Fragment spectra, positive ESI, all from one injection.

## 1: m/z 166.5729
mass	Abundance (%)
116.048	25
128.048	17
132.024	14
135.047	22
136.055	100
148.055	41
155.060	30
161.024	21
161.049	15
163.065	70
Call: Not annotated. Eluted at 2.9 min.

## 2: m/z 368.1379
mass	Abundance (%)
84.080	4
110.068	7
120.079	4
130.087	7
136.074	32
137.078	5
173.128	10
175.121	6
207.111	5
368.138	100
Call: Small ions: 120.079 C8H10N+, 84.080 C5H10N+. Eluted at 2.7 min.

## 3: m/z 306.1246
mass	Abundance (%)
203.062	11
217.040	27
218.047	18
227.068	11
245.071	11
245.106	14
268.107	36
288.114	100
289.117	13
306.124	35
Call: Likely NCCNc1cc2c(cc1F)c(=O)c(C(=O)O)cn2C1CC1 (C15H16FN3O3, [M+H]+). Class: Quinolines and derivatives. Eluted at 2.7 min.
Chance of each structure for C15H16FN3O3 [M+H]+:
  NCCNc1cc2c(cc1F)c(=O)c(C(=O)O)cn2C1CC1 73%
  something else 27%
Assigned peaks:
  217.040 C11H6FN2O2+ (C4H11NO lost)
  218.047 C11H7FN2O2+•
  227.068 C14H11O3+ (CH6FN3 lost)
  245.071 C13H10FN2O2+ (C2H7NO lost)
  245.106 C14H14FN2O+ (CH3NO2 lost)
  288.114 C15H15FN3O2+ (H2O lost)
  306.124 precursor

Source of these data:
Sample origin: Homo sapiens
Acquired on: maXis
Preparation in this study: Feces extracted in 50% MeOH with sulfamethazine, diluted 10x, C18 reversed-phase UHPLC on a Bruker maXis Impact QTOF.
This injection: method: C18 RP-UHPLC, Bruker maXis Impact; clinical group: HIV infection with opioid and methamphetamine addiction; extract: 50% methanol; treatment: no buffer; material: feces
Data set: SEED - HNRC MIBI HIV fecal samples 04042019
Keywords: CMI, SEED, HIV, fecal, Human
